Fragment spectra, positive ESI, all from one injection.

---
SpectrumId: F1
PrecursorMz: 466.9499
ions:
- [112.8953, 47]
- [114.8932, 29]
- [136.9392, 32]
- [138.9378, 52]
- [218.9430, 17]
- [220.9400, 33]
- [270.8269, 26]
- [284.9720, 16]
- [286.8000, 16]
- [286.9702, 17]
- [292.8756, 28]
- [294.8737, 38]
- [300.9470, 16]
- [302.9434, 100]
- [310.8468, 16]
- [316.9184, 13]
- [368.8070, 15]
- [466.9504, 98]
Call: Likely inorganic or metal-containing ion. Confidence 0.80. Elutes at 23 s.

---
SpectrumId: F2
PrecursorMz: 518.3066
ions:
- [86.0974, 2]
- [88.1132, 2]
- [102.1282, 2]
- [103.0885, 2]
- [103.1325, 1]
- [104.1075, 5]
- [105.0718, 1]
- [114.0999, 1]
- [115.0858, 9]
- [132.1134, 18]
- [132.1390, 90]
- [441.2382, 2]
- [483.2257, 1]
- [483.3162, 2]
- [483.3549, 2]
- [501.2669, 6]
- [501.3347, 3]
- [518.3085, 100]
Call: Fragments with one fitting formula: 132.1390 C7H18NO+, 132.1134 C5H14N3O+, 115.0858 C5H11N2O+, 104.1075 C5H14NO+. Formula: undetermined. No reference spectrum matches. Elutes at 33 s.

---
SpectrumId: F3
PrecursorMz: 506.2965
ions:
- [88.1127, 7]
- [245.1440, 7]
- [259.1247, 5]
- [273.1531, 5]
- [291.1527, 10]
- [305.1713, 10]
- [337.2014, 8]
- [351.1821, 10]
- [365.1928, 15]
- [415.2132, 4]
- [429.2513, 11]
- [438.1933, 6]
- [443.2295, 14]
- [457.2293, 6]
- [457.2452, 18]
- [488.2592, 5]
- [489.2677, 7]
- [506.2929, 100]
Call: Fragments with one fitting formula: 88.1127 C5H14N+. Formula: undetermined. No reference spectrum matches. Elutes at 38 s.

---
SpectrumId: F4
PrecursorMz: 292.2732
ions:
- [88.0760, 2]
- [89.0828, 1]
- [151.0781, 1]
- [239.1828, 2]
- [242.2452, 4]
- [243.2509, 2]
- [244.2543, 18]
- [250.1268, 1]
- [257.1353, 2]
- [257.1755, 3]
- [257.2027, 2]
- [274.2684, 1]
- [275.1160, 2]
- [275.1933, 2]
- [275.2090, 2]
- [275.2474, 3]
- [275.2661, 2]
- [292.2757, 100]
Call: Precursor loses NH3 to 275.2474. Fragments with one fitting formula: 88.0760 C4H10NO+. Formula: undetermined. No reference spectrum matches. Elutes at 50 s.

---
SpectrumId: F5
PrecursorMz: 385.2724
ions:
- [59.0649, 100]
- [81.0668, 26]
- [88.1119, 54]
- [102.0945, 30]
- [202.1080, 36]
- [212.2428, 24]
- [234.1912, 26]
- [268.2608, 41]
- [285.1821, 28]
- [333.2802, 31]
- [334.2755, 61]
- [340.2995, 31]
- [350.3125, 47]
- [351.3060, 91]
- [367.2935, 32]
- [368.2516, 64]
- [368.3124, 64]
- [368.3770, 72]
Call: Fragments with one fitting formula: 88.1119 C5H14N+. Formula: undetermined. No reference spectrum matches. Elutes at 61 s.

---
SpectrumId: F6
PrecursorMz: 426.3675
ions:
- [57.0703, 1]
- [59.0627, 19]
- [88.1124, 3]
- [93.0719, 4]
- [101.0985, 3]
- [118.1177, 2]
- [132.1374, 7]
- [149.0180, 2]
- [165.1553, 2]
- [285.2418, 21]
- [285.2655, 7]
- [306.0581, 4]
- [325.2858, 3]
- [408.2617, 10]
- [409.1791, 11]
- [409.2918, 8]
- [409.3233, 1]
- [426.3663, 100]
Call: Fragments with one fitting formula: 132.1374 C7H18NO+, 88.1124 C5H14N+. Formula: undetermined. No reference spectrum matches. Elutes at 61 s.

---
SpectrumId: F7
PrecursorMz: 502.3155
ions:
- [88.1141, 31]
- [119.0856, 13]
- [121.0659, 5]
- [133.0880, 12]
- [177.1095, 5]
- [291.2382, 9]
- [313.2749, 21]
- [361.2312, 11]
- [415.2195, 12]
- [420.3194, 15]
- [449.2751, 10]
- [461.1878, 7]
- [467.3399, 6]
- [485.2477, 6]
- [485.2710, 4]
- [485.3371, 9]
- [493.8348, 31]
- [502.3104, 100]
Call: Fragments with one fitting formula: 119.0856 C9H11+. Formula: undetermined. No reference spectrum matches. Elutes at 62 s.

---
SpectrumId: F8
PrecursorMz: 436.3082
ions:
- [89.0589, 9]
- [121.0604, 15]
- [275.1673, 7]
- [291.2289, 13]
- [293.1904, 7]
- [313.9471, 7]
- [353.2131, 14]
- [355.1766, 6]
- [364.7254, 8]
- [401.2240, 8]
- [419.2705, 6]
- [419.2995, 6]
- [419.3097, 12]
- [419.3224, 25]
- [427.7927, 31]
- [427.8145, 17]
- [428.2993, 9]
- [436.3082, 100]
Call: Fragments with one fitting formula: 89.0589 C4H9O2+. Formula: undetermined. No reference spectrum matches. Elutes at 76 s.

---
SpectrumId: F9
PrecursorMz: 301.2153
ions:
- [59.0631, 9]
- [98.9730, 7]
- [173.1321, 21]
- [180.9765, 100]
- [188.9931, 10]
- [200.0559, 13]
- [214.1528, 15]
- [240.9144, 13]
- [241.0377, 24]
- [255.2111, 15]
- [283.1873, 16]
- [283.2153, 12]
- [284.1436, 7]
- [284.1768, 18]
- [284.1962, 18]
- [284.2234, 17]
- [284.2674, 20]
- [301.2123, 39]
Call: Tentative composition C20H29O2+. Elutes at 86 s.

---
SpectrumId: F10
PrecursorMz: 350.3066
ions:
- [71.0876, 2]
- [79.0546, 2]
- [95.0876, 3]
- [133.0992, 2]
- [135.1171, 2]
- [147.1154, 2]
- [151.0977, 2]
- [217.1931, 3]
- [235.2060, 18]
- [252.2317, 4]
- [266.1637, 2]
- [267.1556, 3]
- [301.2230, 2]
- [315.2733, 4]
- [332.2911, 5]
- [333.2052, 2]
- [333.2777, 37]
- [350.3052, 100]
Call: The ion is C22H40NO2+. A better scan would help confirm this. Confidence 0.94. Elutes at 99 s.
Peak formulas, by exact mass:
350.3052 = C22H40NO2+ (precursor)
333.2777 = C22H37O2+ (loss of NH3)
252.2317 = C16H30NO+ (loss of C6H10O)
235.2060 = C16H27O+
135.1171 = C10H15+
79.0546 = C6H7+

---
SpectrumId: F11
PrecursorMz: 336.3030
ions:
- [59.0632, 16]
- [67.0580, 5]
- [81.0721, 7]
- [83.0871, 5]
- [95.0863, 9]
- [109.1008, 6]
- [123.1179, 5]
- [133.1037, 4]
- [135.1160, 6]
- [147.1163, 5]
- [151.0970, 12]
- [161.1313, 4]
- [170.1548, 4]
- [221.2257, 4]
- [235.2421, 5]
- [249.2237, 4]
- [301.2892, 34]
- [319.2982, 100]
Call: Fragments with one fitting formula: 135.1160 C10H15+, 109.1008 C8H13+. Formula: undetermined. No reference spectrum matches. Elutes at 109 s.

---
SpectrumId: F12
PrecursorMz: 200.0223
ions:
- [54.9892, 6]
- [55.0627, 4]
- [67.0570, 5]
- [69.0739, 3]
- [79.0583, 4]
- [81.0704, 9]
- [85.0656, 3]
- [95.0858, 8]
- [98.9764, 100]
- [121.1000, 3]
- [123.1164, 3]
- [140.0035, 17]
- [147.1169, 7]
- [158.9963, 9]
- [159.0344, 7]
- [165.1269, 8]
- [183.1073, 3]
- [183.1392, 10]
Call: Probably not a sample metabolite as such: calcium adduct ion, CaC6H10NO4+. Confidence 0.80. Elutes at 132 s.

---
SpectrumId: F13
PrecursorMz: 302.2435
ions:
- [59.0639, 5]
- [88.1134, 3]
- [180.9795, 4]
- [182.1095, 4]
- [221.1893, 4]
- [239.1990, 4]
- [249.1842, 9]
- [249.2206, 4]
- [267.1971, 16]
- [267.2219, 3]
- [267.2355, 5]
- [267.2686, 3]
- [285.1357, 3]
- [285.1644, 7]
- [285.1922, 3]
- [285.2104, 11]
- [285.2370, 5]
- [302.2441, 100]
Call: Tentative composition C18H33NNaO+. This ion alone may not settle the call. Elutes at 135 s.

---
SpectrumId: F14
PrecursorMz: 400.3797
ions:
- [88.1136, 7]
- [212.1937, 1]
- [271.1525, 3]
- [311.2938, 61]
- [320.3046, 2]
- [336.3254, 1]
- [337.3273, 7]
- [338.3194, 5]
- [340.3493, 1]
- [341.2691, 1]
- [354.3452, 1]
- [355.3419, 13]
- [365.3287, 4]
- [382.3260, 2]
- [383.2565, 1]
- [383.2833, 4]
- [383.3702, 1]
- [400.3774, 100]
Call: Candidate ion formulas, none certain: C24H50NO3+ (40% of fragment height). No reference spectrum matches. Elutes at 153 s.

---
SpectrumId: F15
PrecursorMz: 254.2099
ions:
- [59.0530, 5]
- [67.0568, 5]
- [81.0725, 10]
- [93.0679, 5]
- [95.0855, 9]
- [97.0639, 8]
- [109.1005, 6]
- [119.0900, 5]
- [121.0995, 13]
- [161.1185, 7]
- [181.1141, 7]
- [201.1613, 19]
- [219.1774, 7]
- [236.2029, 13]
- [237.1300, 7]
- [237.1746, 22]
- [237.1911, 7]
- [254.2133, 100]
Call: Fragments with one fitting formula: 109.1005 C8H13+, 95.0855 C7H11+. Formula: undetermined. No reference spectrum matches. Elutes at 191 s.

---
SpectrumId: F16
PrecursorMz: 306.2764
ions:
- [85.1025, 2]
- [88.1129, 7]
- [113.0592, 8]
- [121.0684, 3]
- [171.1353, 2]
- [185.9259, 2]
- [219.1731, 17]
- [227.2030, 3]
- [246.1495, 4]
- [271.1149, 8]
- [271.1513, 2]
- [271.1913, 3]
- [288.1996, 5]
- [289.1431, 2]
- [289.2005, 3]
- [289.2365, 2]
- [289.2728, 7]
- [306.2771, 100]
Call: Fragments with one fitting formula: 88.1129 C5H14N+. Formula: undetermined. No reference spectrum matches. Elutes at 205 s.

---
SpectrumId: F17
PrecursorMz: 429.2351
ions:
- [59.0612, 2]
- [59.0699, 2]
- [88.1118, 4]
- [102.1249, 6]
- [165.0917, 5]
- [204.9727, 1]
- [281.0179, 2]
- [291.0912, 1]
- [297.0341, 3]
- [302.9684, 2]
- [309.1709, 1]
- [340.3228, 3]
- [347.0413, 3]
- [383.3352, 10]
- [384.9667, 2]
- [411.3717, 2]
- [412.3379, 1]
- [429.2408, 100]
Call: Fragments with one fitting formula: 165.0917 C10H13O2+, 88.1118 C5H14N+, 59.0612 C2H7N2+. Formula: undetermined. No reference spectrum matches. Elutes at 207 s.

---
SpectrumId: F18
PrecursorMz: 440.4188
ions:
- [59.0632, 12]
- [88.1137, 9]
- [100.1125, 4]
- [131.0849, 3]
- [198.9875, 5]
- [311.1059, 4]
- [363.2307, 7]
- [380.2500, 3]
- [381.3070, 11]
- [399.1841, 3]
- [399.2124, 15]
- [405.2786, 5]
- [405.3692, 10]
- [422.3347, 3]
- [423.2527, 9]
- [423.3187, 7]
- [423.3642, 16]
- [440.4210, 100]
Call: Fragments with one fitting formula: 131.0849 C10H11+, 100.1125 C6H14N+. Formula: undetermined. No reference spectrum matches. Elutes at 208 s.

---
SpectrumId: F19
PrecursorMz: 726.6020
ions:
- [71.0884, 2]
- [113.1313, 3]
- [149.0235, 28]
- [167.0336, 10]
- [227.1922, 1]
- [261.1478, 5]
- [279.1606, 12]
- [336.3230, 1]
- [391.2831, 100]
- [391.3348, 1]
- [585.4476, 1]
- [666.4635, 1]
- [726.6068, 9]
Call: Candidate ion formulas, none certain: C46H80NO5+ (81% of fragment height). Top candidate: [M+NH4]+ of C46H76O5. Under C46H80NO5+: main product ions: 391.2831 C24H39O4+, 261.1478 C16H21O3+, 167.0336 C8H7O4+, 149.0235 C8H5O3+. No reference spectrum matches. Elutes at 228 s.

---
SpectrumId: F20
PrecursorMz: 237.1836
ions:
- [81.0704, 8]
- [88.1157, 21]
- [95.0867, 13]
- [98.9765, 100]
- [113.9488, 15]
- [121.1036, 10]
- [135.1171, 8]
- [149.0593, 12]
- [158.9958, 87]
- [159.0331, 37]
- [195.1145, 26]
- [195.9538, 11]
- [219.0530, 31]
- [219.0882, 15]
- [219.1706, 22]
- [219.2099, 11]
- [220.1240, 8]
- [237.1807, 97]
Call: Fragments with one fitting formula: 135.1171 C10H15+, 81.0704 C6H9+. Formula: undetermined. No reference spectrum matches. Elutes at 245 s.

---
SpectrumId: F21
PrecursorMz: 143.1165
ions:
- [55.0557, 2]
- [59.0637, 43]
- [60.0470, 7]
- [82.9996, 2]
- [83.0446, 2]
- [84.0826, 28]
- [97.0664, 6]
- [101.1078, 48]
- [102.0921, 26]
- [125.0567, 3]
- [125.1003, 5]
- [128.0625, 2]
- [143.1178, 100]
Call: Tentative composition C7H15N2O+. The call may need more than this one scan. Elutes at 251 s.

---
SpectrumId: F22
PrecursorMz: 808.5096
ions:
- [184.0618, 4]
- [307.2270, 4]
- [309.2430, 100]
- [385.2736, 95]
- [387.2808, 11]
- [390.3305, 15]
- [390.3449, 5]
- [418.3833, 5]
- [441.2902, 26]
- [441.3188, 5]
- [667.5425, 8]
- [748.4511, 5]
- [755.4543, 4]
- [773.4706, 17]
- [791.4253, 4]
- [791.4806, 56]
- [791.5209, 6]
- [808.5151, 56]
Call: Tentative composition C44H75NO10P+. Elutes at 260 s.
Peak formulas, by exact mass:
808.5151 = C44H75NO10P+ (precursor)
791.4806 = C44H72O10P+ (loss of NH3)
773.4706 = C44H70O9P+ (loss of H2O + NH3)
748.4511 = C41H67NO9P+ (loss of C3H8O)
441.3188 = C25H45O6+
385.2736 = C25H37O3+
309.2430 = C19H33O3+

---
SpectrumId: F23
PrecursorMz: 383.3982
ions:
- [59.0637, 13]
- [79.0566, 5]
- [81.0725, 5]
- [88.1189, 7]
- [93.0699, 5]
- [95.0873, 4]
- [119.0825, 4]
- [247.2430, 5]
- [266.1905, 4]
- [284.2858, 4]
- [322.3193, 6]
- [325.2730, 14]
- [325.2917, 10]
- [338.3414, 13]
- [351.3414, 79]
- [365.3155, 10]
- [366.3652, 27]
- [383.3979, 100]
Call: Precursor loses C2H7N to 338.3414. Fragments with one fitting formula: 93.0699 C7H9+. Formula: undetermined. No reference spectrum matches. Elutes at 280 s.

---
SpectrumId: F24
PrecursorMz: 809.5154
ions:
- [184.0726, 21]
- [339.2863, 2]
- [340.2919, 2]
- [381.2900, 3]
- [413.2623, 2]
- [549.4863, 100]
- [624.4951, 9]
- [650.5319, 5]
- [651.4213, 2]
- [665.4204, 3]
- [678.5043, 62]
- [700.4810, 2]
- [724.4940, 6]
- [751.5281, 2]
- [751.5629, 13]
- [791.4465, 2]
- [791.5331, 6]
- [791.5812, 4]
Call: Probably PI 32:1, C41H77O13P, as [M+H]+. Confidence 0.73. Elutes at 309 s.
Peak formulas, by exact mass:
678.5043 = C40H70O8+•
549.4863 = C35H65O4+
184.0726 = C9H12O4+•

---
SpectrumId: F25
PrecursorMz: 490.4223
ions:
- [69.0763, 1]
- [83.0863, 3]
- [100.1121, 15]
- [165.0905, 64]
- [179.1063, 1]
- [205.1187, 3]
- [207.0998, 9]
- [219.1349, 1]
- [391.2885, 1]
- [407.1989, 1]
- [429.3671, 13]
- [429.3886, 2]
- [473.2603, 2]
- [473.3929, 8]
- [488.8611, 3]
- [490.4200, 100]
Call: Candidate ion formulas, none certain: C31H56NO3+ (42% of fragment height). Under C31H56NO3+: assigned ions: 165.0905 C10H13O2+, 83.0863 C6H11+. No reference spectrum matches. Elutes at 315 s.

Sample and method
Organism or sample type: Homo sapiens
Run details: material: cultured cells; genotype: scrambled shRNA control; strain: GSC 8-11
Dataset: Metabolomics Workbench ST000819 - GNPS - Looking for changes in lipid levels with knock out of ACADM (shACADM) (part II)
